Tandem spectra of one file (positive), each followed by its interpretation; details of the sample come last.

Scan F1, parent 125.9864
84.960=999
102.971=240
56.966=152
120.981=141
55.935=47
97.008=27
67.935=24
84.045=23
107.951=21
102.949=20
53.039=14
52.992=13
Probably not a sample metabolite as such: calcium adduct ion, CaC3H4NO2+. RT = 67 s

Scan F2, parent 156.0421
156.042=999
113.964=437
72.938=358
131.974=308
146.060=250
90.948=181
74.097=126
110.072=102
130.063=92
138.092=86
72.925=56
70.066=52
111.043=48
Unknown. RT = 69 s

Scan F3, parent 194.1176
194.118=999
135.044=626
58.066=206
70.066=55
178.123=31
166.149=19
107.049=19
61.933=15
Tentatively (4-carboxyphenyl)methyl-trimethylazanium, C[N+](C)(C)Cc1ccc(C(=O)O)cc1 (C11H16NO2, [M]+). RT = 70 s.
Ranked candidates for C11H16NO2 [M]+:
  (4-carboxyphenyl)methyl-trimethylazanium, C[N+](C)(C)Cc1ccc(C(=O)O)cc1, p=0.57
  (3-carboxyphenyl)methyl-trimethylazanium, C[N+](C)(C)Cc1cccc(C(=O)O)c1, p=0.06
  none of these, p=0.37
Assigned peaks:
  194.118 = C11H16NO2+ (precursor)
  135.044 = C8H7O2+ loss of C3H9N
  70.066 = C4H8N+
  58.066 = C3H8N+

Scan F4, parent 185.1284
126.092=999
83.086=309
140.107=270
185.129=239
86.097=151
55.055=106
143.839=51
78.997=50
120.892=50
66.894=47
C9H17N2O2+; most likely C9H16N2O2 as [M+H]+. No structure assigned. RT = 96 s.
Assigned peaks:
  185.129 = C9H17N2O2+ (precursor)
  140.107 = C8H14NO+ loss of CH3NO
  126.092 = C7H12NO+ loss of C2H5NO
  86.097 = C5H12N+ loss of C4H5NO2
  83.086 = C6H11+
  55.055 = C4H7+

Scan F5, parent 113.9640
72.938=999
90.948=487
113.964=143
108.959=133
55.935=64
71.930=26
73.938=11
Probably not a sample metabolite as such: iron adduct ion, FeC2H4NO+. RT = 96 s

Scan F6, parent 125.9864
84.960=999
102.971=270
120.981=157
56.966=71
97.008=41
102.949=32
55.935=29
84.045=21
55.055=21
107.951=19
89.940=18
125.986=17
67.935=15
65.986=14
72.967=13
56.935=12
Probably not a sample metabolite as such: calcium adduct ion, CaC3H4NO2+. RT = 98 s

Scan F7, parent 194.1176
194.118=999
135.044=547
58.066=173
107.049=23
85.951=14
Tentatively (4-carboxyphenyl)methyl-trimethylazanium, C[N+](C)(C)Cc1ccc(C(=O)O)cc1 (C11H16NO2, [M]+). RT = 100 s.
Ranked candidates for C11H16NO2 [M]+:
  (4-carboxyphenyl)methyl-trimethylazanium, C[N+](C)(C)Cc1ccc(C(=O)O)cc1, p=0.58
  (3-carboxyphenyl)methyl-trimethylazanium, C[N+](C)(C)Cc1cccc(C(=O)O)c1, p=0.06
  none of these, p=0.36
Assigned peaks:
  194.118 = C11H16NO2+ (precursor)
  135.044 = C8H7O2+ loss of C3H9N
  107.049 = C7H7O+ loss of C4H9NO
  58.066 = C3H8N+

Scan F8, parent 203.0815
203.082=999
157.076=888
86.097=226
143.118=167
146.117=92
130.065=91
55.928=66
C11H11N2O2+; most likely C11H10N2O2 as [M+H]+. No structure assigned. RT = 113 s.
Assigned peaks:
  203.082 = C11H11N2O2+ (precursor)
  157.076 = C10H9N2+ loss of CH2O2
  130.065 = C9H8N+ loss of C2H3NO2

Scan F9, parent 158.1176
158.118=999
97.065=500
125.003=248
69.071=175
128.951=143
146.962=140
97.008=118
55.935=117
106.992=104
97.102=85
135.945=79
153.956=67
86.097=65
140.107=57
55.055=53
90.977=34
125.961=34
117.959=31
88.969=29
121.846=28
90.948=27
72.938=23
C8H16NO2+; most likely C8H15NO2 as [M+H]+. No structure assigned. RT = 117 s

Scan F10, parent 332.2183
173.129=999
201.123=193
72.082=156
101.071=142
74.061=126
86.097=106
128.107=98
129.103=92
C15H30N3O5+; most likely C15H29N3O5 as [M+H]+. No structure assigned. Likely class: Carboxylic acids and derivatives. RT = 121 s.
Ranked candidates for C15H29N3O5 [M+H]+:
  Thr-Val-Leu, CC(C)CC(NC(=O)C(NC(=O)C(N)C(C)O)C(C)C)C(=O)O, p=0.21
  Thr-Val-Ile, CCC(C)C(NC(=O)C(NC(=O)C(N)C(C)O)C(C)C)C(=O)O, p=0.09
  none of these, p=0.70
Assigned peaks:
  201.123 = C9H17N2O3+
  173.129 = C8H17N2O2+
  129.103 = C6H13N2O+
  128.107 = C7H14NO+
  101.071 = C4H9N2O+
  86.097 = C5H12N+
  74.061 = C3H8NO+
  72.082 = C4H10N+

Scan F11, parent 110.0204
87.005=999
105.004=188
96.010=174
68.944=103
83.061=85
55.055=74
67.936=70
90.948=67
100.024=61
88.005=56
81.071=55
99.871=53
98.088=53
Probably not a sample metabolite as such: magnesium adduct ion, MgC2H4N3O+. A better scan would help confirm this. RT = 121 s

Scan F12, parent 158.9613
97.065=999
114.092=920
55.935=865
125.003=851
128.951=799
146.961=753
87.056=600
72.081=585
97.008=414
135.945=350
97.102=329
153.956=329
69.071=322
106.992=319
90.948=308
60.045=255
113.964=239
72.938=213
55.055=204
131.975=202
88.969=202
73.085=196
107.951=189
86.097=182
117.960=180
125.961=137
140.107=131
Probably not a sample metabolite as such: iron adduct ion, FeC3H5NO3+. RT = 124 s

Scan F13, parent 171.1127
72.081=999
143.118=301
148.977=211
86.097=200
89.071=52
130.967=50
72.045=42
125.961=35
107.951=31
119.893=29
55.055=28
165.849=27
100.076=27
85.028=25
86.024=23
C8H15N2O2+; most likely C8H14N2O2 as [M+H]+. No structure assigned. RT = 124 s.
Ranked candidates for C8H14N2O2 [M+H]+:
  2-methyl-5-propan-2-yl-2,5-dihydropyrazine-3,6-diol, CC1N=C(O)C(C(C)C)N=C1O, p=0.10
  3-(2-methylpropyl)piperazine-2,5-dione, CC(C)CC1NC(=O)CNC1=O, p=0.04
  none of these, p=0.86
Assigned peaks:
  143.118 = C7H15N2O+ loss of CO
  89.071 = C3H9N2O+ loss of C5H6O
  86.097 = C5H12N+ loss of C3H3NO2
  72.081 = C4H10N+ loss of C4H5NO2
  72.045 = C3H6NO+ loss of C5H9NO

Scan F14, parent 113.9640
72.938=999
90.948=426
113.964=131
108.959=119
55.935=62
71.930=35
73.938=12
Reads as inorganic or metal-containing ion. RT = 126 s

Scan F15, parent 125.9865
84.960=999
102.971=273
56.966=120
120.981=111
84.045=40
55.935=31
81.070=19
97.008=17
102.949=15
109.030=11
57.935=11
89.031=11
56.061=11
Probably not a sample metabolite as such: calcium adduct ion, CaC3H4NO2+. RT = 128 s

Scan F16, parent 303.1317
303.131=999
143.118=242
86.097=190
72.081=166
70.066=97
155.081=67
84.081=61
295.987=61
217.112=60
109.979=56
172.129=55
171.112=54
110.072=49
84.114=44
Low-mass fragments fit 143.118 C7H15N2O+, 110.072 C5H8N3+, 86.097 C5H12N+, 84.081 C5H10N+, 72.081 C4H10N+, 70.066 C4H8N+. RT = 129 s

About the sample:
Species: Rattus norvegicus
MS platform: Q Exactive
Study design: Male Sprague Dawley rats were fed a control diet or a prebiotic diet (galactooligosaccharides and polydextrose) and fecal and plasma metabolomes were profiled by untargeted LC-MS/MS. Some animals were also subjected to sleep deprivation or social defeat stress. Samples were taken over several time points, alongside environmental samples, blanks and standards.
Time: time point 4
Treatment: control diet
Sleep: ad libitum
Extract: methanol-water methanol-water (1:1)
Method: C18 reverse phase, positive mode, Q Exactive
Material: feces
Latitude and longitude as deposited: 42.06 N, 87.67 W
Strain: Sprague Dawley
Title: ONR Primary - Stool and Plasma
Keywords: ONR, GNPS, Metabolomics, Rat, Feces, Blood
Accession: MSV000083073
